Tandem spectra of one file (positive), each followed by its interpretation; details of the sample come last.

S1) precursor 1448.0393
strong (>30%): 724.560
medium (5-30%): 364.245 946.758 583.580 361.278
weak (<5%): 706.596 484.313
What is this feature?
Tentative composition C82H149N2O14P2+. Another ion of the same compound would help confirm this. Much of the strong signal is not assigned to this ion. Eluted at 3328 s.

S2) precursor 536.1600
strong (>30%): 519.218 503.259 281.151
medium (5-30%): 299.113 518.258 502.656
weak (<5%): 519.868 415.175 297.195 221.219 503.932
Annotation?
Reads as siloxane background ion. A better scan would help confirm this. Estimated probability 0.93. Eluted at 3334 s.

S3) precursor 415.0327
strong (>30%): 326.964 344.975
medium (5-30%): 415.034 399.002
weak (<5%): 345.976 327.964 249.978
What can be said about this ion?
Reads as inorganic or metal-containing ion. Estimated probability 0.80. Eluted at 3339 s.

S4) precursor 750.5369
strong (>30%): 364.310 390.314 [C28H40N+] 387.354
medium (5-30%): 732.627 361.346 [C25H45O+] 609.596
weak (<5%): 266.331 510.376 365.135
Best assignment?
Tentative composition C43H77NO7P+. Class: Glycerophospholipids. A better scan would help confirm this. Estimated probability 0.88. Eluted at 3342 s.

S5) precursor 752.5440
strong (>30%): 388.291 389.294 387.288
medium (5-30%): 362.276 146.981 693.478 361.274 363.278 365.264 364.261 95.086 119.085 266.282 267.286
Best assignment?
By mass alone: 119.085 C9H11+, 95.086 C7H11+. Eluted at 3345 s.

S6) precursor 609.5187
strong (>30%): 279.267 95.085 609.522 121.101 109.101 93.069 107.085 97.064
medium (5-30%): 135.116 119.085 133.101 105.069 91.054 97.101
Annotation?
Candidate ion formulas, none certain: C41H69O3+ (100% of fragment height). The first would be C41H68O3 as [M+H]+. Under C41H69O3+: main product ions: 279.267 C19H35O+, 135.116 C10H15+, 133.101 C10H13+, 121.101 C9H13+, 119.085 C9H11+, 109.101 C8H13+, 107.085 C8H11+, 105.069 C8H9+, 97.101 C7H13+, 97.064 C6H9O+, 95.085 C7H11+, 93.069 C7H9+, 91.054 C7H7+. Eluted at 3353 s.

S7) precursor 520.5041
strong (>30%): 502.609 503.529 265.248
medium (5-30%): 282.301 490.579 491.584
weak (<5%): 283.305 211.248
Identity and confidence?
Reads as inorganic or metal-containing ion. Estimated probability 0.80. Eluted at 3358 s.

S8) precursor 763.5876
strong (>30%): 184.073 [C5H15NO4P+] 185.076
medium (5-30%): 186.077
weak (<5%): 187.080 124.999
What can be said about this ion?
Tentative composition C41H84N2O8P+. Estimated probability 0.68. Eluted at 3364 s.

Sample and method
Species: Homo sapiens
Mass spectrometer: LTQ Orbitrap Velos
Treatment: MERS-CoV expressing RFP infection
Method: lipidomics, positive mode
Time: 18 hours
Material: Calu-3 2B4 cells
Title: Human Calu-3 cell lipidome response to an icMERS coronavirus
